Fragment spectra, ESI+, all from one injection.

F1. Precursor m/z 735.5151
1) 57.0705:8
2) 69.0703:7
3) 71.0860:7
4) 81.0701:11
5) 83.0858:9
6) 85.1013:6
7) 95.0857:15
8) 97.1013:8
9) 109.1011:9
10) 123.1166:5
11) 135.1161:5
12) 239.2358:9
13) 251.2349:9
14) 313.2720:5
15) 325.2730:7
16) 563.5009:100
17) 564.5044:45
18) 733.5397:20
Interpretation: Fragments with one fitting formula: 123.1166 C9H15+, 109.1011 C8H13+, 97.1013 C7H13+, 95.0857 C7H11+, 85.1013 C6H13+, 83.0858 C6H11+, 81.0701 C6H9+, 71.0860 C5H11+, 69.0703 C5H9+, 57.0705 C4H9+. No formula scored well. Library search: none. Eluted at 1282 s.

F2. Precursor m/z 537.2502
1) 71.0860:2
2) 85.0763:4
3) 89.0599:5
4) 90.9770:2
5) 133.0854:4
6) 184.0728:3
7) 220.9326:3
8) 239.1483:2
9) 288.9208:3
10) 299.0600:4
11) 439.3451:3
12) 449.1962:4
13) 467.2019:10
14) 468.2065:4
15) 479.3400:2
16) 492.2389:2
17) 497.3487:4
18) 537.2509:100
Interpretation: Fragments with one fitting formula: 89.0599 C4H9O2+, 85.0763 C4H9N2+, 71.0860 C5H11+. Possible markers: 89.0599 (polyethylene glycol unit). No formula scored well. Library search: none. Eluted at 1282 s.

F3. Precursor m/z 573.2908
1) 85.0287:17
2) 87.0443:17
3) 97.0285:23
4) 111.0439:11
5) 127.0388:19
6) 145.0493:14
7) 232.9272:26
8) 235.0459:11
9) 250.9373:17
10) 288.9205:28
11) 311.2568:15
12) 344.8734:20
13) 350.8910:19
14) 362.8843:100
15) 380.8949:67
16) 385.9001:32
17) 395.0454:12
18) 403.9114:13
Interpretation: Fragments with one fitting formula: 97.0285 C5H5O2+, 87.0443 C4H7O2+, 85.0287 C4H5O2+. No formula scored well. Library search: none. Eluted at 1284 s.

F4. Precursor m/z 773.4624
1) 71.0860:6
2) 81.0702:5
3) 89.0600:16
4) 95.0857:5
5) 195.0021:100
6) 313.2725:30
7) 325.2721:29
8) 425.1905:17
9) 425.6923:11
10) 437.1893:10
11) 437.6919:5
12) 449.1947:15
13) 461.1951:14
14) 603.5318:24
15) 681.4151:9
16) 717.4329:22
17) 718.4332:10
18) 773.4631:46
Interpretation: Fragments with one fitting formula: 95.0857 C7H11+, 89.0600 C4H9O2+, 81.0702 C6H9+, 71.0860 C5H11+. Possible markers: 89.0600 (polyethylene glycol unit). No formula scored well. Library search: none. Eluted at 1284 s.

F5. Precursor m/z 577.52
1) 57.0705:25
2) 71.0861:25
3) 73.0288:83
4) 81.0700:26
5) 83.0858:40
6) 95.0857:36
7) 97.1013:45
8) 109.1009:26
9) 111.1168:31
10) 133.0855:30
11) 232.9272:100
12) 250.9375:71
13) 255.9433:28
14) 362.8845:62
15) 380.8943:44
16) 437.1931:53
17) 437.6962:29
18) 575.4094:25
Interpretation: Fragments with one fitting formula: 111.1168 C8H15+, 109.1009 C8H13+, 97.1013 C7H13+, 95.0857 C7H11+, 83.0858 C6H11+, 81.0700 C6H9+, 73.0288 C3H5O2+, 71.0861 C5H11+, 57.0705 C4H9+. No formula scored well. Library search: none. Eluted at 1285 s.

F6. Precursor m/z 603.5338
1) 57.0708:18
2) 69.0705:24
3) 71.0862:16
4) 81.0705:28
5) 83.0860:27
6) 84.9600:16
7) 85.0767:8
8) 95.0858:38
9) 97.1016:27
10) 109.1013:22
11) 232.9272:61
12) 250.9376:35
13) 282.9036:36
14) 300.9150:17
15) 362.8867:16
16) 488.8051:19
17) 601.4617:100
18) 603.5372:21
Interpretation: Fragments with one fitting formula: 109.1013 C8H13+, 97.1016 C7H13+, 95.0858 C7H11+, 85.0767 C4H9N2+, 83.0860 C6H11+, 81.0705 C6H9+, 71.0862 C5H11+, 69.0705 C5H9+, 57.0708 C4H9+. No formula scored well. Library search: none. Eluted at 1285 s.

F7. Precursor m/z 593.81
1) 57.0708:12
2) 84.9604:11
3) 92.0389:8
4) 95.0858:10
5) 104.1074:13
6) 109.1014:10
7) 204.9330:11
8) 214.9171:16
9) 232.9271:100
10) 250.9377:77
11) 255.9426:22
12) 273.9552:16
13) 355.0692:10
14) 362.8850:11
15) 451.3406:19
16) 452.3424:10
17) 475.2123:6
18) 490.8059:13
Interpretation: Likely inorganic or metal-containing ion. Eluted at 1290 s.

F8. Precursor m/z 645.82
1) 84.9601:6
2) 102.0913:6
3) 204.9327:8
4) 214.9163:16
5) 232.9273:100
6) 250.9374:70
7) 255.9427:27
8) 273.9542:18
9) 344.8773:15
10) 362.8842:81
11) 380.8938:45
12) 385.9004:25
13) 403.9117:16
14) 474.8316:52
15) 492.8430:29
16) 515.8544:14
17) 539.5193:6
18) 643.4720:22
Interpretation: Likely inorganic or metal-containing ion. Eluted at 1292 s.

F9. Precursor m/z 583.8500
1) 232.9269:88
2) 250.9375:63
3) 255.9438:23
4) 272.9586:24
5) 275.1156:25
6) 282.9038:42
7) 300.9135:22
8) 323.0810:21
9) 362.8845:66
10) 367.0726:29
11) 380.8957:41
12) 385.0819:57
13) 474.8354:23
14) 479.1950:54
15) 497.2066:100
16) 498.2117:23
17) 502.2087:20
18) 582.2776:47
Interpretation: Likely inorganic or metal-containing ion. Eluted at 1293 s.

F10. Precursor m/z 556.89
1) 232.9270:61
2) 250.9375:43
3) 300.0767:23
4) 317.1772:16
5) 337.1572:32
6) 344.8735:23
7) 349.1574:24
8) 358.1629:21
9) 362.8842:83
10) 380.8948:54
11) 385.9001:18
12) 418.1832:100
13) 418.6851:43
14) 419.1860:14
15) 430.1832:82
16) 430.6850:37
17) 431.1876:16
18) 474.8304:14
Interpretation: Likely inorganic or metal-containing ion. A better scan would help confirm this. Eluted at 1294 s.

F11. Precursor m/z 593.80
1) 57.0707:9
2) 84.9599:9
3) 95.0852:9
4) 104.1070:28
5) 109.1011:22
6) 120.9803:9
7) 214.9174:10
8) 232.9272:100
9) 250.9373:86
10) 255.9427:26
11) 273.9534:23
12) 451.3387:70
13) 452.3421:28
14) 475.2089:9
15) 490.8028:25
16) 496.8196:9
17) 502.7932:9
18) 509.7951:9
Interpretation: Fragments with one fitting formula: 109.1011 C8H13+, 104.1070 C5H14NO+, 95.0852 C7H11+, 57.0707 C4H9+. Possible markers: 104.1070 (choline). No formula scored well. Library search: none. Eluted at 1297 s.

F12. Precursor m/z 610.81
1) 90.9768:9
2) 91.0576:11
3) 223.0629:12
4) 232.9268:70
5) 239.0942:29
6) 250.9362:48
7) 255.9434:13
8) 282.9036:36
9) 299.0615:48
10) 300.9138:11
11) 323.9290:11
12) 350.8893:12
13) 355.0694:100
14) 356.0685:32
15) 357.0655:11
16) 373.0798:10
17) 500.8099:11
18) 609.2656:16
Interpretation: Likely inorganic or metal-containing ion. Eluted at 1299 s.

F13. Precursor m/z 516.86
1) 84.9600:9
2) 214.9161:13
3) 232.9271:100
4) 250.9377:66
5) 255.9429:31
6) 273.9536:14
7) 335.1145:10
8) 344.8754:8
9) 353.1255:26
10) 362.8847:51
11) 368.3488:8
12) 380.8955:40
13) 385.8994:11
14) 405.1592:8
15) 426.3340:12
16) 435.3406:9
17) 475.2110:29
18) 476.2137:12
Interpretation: Likely inorganic or metal-containing ion. Eluted at 1302 s.

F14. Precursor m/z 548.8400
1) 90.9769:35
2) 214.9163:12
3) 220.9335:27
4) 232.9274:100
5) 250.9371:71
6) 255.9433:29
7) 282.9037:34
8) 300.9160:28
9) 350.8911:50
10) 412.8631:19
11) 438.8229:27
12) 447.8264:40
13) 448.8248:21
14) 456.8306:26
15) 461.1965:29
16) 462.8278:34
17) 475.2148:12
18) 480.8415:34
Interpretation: Likely inorganic or metal-containing ion. Eluted at 1304 s.

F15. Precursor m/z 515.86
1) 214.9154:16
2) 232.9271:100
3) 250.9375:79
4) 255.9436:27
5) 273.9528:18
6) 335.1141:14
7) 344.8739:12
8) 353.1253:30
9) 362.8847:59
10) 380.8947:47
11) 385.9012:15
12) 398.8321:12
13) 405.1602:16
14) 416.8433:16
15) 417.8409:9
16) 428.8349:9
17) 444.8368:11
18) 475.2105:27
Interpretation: Likely inorganic or metal-containing ion. Eluted at 1306 s.

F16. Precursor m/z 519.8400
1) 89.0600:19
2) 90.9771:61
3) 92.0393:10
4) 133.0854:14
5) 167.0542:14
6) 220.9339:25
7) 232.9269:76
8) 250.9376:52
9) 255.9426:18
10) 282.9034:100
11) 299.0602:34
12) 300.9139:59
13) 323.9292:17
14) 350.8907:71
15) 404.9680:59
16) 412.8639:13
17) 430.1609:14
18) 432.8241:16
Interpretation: Likely inorganic or metal-containing ion. Eluted at 1308 s.

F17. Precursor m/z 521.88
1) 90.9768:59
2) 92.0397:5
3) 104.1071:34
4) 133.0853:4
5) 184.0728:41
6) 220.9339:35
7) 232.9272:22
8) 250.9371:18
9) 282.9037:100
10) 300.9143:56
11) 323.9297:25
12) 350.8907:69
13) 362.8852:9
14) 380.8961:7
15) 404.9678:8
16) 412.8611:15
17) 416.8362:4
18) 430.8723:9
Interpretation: Likely inorganic or metal-containing ion. Eluted at 1311 s.

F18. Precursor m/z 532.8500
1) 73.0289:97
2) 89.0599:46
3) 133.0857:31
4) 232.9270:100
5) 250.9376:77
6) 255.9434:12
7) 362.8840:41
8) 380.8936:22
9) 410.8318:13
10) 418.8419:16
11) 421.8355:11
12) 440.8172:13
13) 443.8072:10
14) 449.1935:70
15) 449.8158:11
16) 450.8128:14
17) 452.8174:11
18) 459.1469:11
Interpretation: Likely inorganic or metal-containing ion. A better scan would help confirm this. Eluted at 1312 s.

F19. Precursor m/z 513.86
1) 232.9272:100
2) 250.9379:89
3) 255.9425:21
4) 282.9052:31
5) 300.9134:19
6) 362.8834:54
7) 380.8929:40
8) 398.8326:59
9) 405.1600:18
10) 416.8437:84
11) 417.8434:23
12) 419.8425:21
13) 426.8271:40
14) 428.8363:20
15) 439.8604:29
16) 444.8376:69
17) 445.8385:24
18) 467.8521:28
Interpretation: Likely inorganic or metal-containing ion. Eluted at 1314 s.

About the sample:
Organism or sample type: Nostoc punctiforme
MS platform: Q Exactive
Study design: Nostoc punctiforme wild type and a pks2 knockout mutant were grown on nitrogen-replete (BG11) and nitrogen-free (BG110) agar. Colonies and surrounding agar were extracted to compare metabolite profiles between mutant and wild type.
Preparation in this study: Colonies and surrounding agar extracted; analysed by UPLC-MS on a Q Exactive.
Sample metadata: genotype: wild type; strain: ATCC 29133 (PCC 73102); extract: colony and surrounding agar
Data set: Nostoc punctiforme ATCC 29133
